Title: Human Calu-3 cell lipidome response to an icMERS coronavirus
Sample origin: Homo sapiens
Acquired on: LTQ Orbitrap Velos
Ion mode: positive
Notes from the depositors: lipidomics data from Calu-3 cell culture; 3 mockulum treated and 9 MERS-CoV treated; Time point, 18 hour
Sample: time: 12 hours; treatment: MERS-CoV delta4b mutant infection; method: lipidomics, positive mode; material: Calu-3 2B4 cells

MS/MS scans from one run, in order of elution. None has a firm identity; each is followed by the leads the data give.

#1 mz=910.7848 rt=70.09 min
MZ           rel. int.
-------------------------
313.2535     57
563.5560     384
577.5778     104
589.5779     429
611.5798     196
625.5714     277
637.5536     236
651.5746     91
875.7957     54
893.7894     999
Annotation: Ion formula probably C58H104NO6+.

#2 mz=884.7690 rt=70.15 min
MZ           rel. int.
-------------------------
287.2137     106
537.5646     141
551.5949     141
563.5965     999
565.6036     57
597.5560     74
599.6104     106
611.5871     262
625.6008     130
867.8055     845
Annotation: Ion formula probably C56H102NO6+.

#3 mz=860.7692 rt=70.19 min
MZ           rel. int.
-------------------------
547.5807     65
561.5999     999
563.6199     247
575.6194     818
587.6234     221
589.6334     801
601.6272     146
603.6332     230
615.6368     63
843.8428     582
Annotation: Ion formula probably C54H102NO6+.

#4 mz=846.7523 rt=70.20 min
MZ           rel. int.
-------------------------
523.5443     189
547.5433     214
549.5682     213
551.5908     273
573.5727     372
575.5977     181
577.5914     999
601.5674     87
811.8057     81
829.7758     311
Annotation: Ion C53H100NO6+, likely [M+NH4]+ of C53H96O6; structure open.
Peaks: 577.5914 C39H77O2+ | 547.5433 C37H71O2+ | 523.5443 C35H71O2+

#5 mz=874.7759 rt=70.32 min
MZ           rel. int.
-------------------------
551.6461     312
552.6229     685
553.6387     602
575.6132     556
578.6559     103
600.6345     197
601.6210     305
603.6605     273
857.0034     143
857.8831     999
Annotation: Ion formula probably C55H102NO6+. What was isolated is the M+2 isotope of that ion.

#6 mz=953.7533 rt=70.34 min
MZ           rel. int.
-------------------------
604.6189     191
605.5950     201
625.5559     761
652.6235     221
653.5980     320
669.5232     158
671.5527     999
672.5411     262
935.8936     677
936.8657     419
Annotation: Ion formula C61H102NaO6+; adduct and structure open. This scan alone may not settle the call.

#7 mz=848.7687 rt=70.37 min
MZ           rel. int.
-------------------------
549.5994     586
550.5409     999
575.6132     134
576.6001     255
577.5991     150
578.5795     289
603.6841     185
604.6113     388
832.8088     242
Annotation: Ion formula probably C53H102NO6+.

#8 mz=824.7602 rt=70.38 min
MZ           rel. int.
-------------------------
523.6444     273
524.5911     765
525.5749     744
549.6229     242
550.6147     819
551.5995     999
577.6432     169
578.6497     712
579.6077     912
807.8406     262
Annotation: Ion formula probably C51H100NO6+. What was isolated is the M+2 isotope of that ion.

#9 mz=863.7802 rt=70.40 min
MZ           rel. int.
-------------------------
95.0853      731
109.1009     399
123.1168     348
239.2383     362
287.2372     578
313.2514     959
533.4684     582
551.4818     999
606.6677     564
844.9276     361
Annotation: Small ions: 123.1168 C9H15+, 109.1009 C8H13+, 95.0853 C7H11+.

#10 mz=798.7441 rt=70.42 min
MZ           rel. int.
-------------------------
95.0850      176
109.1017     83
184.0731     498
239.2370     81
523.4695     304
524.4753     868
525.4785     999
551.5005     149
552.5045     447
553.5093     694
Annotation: Small ions: 109.1017 C8H13+, 95.0850 C7H11+.

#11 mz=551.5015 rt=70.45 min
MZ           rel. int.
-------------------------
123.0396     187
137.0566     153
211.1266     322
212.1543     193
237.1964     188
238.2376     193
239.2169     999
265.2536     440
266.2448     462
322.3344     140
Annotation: Ion formula C35H67O4+; adduct and structure open. This scan alone may not settle the call.

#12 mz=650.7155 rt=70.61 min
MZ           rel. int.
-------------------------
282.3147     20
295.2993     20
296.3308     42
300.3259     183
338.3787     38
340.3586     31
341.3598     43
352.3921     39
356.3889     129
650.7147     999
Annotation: Candidate ion formulas, none certain: C44H92NO+ 0.44.

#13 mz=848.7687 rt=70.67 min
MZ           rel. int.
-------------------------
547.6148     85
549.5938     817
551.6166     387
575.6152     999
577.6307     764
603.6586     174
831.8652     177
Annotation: Ion formula C53H102NO6+; adduct and structure open. This scan alone may not settle the call.

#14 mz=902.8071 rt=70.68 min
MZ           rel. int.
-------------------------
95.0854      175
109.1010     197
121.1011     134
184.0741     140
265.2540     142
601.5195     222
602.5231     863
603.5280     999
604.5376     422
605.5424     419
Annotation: Small ions: 121.1011 C9H13+, 109.1010 C8H13+, 95.0854 C7H11+.

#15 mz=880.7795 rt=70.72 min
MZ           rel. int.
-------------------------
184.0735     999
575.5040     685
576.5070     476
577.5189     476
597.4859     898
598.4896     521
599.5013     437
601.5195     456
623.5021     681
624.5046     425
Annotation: No confident match or formula.
